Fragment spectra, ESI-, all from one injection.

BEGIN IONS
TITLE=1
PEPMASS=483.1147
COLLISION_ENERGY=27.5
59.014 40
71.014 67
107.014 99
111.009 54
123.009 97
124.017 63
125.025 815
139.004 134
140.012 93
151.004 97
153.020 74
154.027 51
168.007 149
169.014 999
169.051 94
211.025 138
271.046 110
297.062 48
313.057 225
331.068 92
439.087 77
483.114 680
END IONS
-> [M-H]- of C21H24O13; a weak lead is COc1cc(OC2OC(COC(=O)c3cc(O)c(O)c(O)c3)C(O)C(O)C2O)cc(O)c1OC or something close to it. Class: Organooxygen compounds.
Structure candidates for C21H24O13 [M-H]-, most likely first: 0.07 COc1cc(OC2OC(COC(=O)c3cc(O)c(O)c(O)c3)C(O)C(O)C2O)cc(O)c1OC; 0.03 COc1cc(OC2OC(COC(=O)c3cc(O)c(O)c(O)c3)C(O)C(O)C2O)cc(OC)c1O; 0.90 not listed
Peak formulas, by exact mass: 59.014 = C2H3O2-; 71.014 = C3H3O2-; 111.009 = C5H3O3-; 125.025 = C6H5O3-; 153.020 = C7H5O4-; 168.007 = C7H4O5-•; 169.014 = C7H5O5-; 169.051 = C8H9O4-; 211.025 = C9H7O6-; 271.046 = C11H11O8-; 297.062 = C13H13O8-; 313.057 = C13H13O9-; 331.068 = C13H15O10-; 483.114 = precursor

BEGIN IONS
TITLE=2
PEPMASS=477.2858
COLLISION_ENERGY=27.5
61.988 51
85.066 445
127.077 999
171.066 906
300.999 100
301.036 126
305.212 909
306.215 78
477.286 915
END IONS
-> Best ion formula, uncertain: C27H41O7-.
Peak formulas, by exact mass: 85.066 = C5H9O-; 127.077 = C7H11O2-; 171.066 = C8H11O4-; 305.212 = C19H29O3-; 477.286 = precursor

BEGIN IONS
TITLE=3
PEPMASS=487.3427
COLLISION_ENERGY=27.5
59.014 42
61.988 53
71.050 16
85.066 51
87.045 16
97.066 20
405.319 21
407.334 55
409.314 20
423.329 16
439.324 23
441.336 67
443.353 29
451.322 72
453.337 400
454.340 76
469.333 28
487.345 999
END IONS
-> Ion formula C30H47O5-; adduct and structure open.

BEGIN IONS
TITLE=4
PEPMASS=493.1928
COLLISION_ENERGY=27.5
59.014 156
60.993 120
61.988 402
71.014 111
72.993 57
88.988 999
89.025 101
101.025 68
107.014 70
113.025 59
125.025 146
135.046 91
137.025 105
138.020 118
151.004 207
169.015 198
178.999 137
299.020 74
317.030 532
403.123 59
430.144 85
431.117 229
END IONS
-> Small ions: 125.025 C6H5O3-, 113.025 C5H5O3-, 101.025 C4H5O3-, 89.025 C3H5O3-, 72.993 C2HO3-, 71.014 C3H3O2-, 59.014 C2H3O2-. Ranked ion formulas (unconfirmed): C22H29N4O9- 0.10. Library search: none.

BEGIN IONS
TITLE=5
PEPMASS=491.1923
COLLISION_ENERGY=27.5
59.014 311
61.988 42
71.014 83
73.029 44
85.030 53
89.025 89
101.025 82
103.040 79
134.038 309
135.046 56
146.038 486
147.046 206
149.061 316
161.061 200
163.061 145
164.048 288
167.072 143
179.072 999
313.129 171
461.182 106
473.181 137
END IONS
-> [M-H]- of C25H32O10; a weak lead is COc1cc(C2Oc3cc(CCCOC4OC(C)C(O)C(O)C4O)ccc3OC2CO)ccc1O or something close to it.
Structure candidates for C25H32O10 [M-H]-, most likely first: 0.12 COc1cc(C2Oc3cc(CCCOC4OC(C)C(O)C(O)C4O)ccc3OC2CO)ccc1O; 0.07 COc1cc(C2Oc3ccc(CCCOC4OC(C)C(O)C(O)C4O)cc3OC2CO)ccc1O; 0.81 not listed
Peak formulas, by exact mass: 59.014 = C2H3O2-; 71.014 = C3H3O2-; 73.029 = C3H5O2-; 85.030 = C4H5O2-; 89.025 = C3H5O3-; 101.025 = C4H5O3-; 103.040 = C4H7O3-; 134.038 = C8H6O2-•; 135.046 = C8H7O2-; 146.038 = C9H6O2-•; 147.046 = C9H7O2-; 149.061 = C9H9O2-; 161.061 = C10H9O2-; 163.061 = C6H11O5-; 164.048 = C9H8O3-•; 167.072 = C9H11O3-; 179.072 = C10H11O3-; 313.129 = C15H21O7-; 461.182 = C24H29O9- loss of CH2O; 473.181 = C25H29O9- loss of H2O

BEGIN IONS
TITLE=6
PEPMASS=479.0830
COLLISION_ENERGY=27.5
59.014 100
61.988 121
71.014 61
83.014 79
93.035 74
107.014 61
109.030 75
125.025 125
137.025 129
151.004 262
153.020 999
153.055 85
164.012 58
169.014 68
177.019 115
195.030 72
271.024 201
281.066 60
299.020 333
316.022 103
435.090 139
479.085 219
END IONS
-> Best ion formula, uncertain: C21H19O13-.
Peak formulas, by exact mass: 59.014 = C2H3O2-; 71.014 = C3H3O2-; 83.014 = C4H3O2-; 93.035 = C6H5O-; 109.030 = C6H5O2-; 125.025 = C6H5O3-; 137.025 = C7H5O3-; 153.020 = C7H5O4-; 153.055 = C8H9O3-; 169.014 = C7H5O5-; 177.019 = C9H5O4-; 195.030 = C9H7O5-; 281.066 = C13H13O7-; 316.022 = C15H8O8-•; 479.085 = precursor

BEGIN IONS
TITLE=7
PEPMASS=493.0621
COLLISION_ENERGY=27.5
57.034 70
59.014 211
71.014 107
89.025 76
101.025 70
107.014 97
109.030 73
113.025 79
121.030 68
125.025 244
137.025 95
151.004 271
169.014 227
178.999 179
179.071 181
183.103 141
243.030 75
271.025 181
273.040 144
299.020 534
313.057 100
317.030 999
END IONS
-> [M-H]- of C21H18O14; a weak lead is Myricetin 3-glucuronide, O=C(O)C1OC(Oc2c(-c3cc(O)c(O)c(O)c3)oc3cc(O)cc(O)c3c2=O)C(O)C(O)C1O or something close to it. Class: Flavonoids.
Peak formulas, by exact mass: 57.034 = C3H5O-; 59.014 = C2H3O2-; 71.014 = C3H3O2-; 89.025 = C3H5O3-; 101.025 = C4H5O3-; 109.030 = C6H5O2-; 113.025 = C5H5O3-; 121.030 = C7H5O2-; 125.025 = C6H5O3-; 137.025 = C7H5O3-; 169.014 = C7H5O5-; 179.071 = C10H11O3-; 243.030 = C13H7O5-; 273.040 = C14H9O6-; 313.057 = C13H13O9-; 317.030 = C15H9O8-

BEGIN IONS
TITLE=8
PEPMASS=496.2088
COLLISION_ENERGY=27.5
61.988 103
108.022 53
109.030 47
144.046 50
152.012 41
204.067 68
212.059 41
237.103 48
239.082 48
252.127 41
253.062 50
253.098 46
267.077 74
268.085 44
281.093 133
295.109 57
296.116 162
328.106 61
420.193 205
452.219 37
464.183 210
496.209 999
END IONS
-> Best ion formula, uncertain: C26H30N3O7-.
Peak formulas, by exact mass: 108.022 = C6H4O2-•; 109.030 = C6H5O2-; 144.046 = C9H6NO-; 152.012 = C7H4O4-•; 204.067 = C11H10NO3-; 212.059 = C12H8N2O2-•; 237.103 = C15H13N2O-; 239.082 = C14H11N2O2-; 252.127 = C16H16N2O-•; 253.062 = C14H9N2O3-; 253.098 = C15H13N2O2-; 267.077 = C15H11N2O3-; 268.085 = C15H12N2O3-•; 281.093 = C16H13N2O3-; 295.109 = C17H15N2O3-; 296.116 = C17H16N2O3-•; 328.106 = C17H16N2O5-•; 420.193 = C24H26N3O4- loss of C2H4O3; 452.219 = C25H30N3O5- loss of CO2; 464.183 = C25H26N3O6- loss of CH4O; 496.209 = precursor

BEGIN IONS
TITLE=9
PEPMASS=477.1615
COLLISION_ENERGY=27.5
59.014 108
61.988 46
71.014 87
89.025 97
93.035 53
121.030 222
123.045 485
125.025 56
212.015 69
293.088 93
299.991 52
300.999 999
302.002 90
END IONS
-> Small ions: 125.025 C6H5O3-, 123.045 C7H7O2-, 93.035 C6H5O-, 89.025 C3H5O3-, 71.014 C3H3O2-, 59.014 C2H3O2-. Ranked ion formulas (unconfirmed): C21H25N4O9- 0.18. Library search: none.

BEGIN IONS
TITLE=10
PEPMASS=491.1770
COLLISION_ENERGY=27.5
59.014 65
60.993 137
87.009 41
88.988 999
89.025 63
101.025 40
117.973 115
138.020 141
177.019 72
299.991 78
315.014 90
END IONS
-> Best ion formula, uncertain: C21H31O13-.
Peak formulas, by exact mass: 59.014 = C2H3O2-; 60.993 = CHO3-; 87.009 = C3H3O3-; 88.988 = C2HO4-; 89.025 = C3H5O3-; 101.025 = C4H5O3-; 177.019 = C9H5O4-

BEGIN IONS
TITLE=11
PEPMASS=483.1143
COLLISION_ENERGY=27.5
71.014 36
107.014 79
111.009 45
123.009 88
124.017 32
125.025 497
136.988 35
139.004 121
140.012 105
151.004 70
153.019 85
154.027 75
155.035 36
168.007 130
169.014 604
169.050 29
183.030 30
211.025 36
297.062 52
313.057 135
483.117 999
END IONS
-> [M-H]- of C21H24O13; a weak lead is COc1cc(OC2OC(COC(=O)c3cc(O)c(O)c(O)c3)C(O)C(O)C2O)cc(O)c1OC or something close to it.
Structure candidates for C21H24O13 [M-H]-, most likely first: 0.07 COc1cc(OC2OC(COC(=O)c3cc(O)c(O)c(O)c3)C(O)C(O)C2O)cc(O)c1OC; 0.03 COc1cc(OC2OC(COC(=O)c3cc(O)c(O)c(O)c3)C(O)C(O)C2O)cc(OC)c1O; 0.90 not listed
Peak formulas, by exact mass: 71.014 = C3H3O2-; 111.009 = C5H3O3-; 125.025 = C6H5O3-; 140.012 = C6H4O4-•; 153.019 = C7H5O4-; 154.027 = C7H6O4-•; 155.035 = C7H7O4-; 168.007 = C7H4O5-•; 169.014 = C7H5O5-; 169.050 = C8H9O4-; 183.030 = C8H7O5-; 211.025 = C9H7O6-; 297.062 = C13H13O8-; 313.057 = C13H13O9-; 483.117 = precursor

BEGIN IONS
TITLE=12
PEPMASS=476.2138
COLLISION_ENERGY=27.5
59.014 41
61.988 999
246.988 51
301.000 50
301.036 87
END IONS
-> Ranked ion formulas (unconfirmed): C21H34NO11- 0.81. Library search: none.

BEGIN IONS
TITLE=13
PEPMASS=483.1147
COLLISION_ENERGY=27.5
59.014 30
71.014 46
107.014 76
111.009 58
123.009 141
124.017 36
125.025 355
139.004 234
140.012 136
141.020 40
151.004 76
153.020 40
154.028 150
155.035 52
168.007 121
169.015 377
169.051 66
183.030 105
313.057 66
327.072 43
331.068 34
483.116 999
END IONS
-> [M-H]- of C21H24O13; a weak lead is COc1cc(OC2OC(COC(=O)c3cc(O)c(O)c(O)c3)C(O)C(O)C2O)cc(O)c1OC or something close to it.
Structure candidates for C21H24O13 [M-H]-, most likely first: 0.07 COc1cc(OC2OC(COC(=O)c3cc(O)c(O)c(O)c3)C(O)C(O)C2O)cc(O)c1OC; 0.03 COc1cc(OC2OC(COC(=O)c3cc(O)c(O)c(O)c3)C(O)C(O)C2O)cc(OC)c1O; 0.90 not listed
Peak formulas, by exact mass: 59.014 = C2H3O2-; 71.014 = C3H3O2-; 111.009 = C5H3O3-; 125.025 = C6H5O3-; 140.012 = C6H4O4-•; 141.020 = C6H5O4-; 153.020 = C7H5O4-; 154.028 = C7H6O4-•; 155.035 = C7H7O4-; 168.007 = C7H4O5-•; 169.015 = C7H5O5-; 169.051 = C8H9O4-; 183.030 = C8H7O5-; 313.057 = C13H13O9-; 327.072 = C14H15O9-; 331.068 = C13H15O10-; 483.116 = precursor

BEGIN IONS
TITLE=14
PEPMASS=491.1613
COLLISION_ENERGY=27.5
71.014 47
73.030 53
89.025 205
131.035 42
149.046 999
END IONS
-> Small ions: 149.046 C5H9O5-, 89.025 C3H5O3-, 73.030 C3H5O2-. Ranked ion formulas (unconfirmed): C18H27N4O12- 0.09. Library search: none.

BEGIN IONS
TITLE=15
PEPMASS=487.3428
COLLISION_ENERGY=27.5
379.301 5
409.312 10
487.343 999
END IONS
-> Ion formula C30H47O5-; adduct and structure open.
Peak formulas, by exact mass: 379.301 = C27H39O-; 409.312 = C28H41O2- loss of C2H6O3; 487.343 = precursor

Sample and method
Species named by the depositors: Quercus aliena var. acutiserrata
MS platform: Q Exactive
Study: Reference metabolome of Quercus aliena var. acutiserrata, several tissues, redundant spectra removed
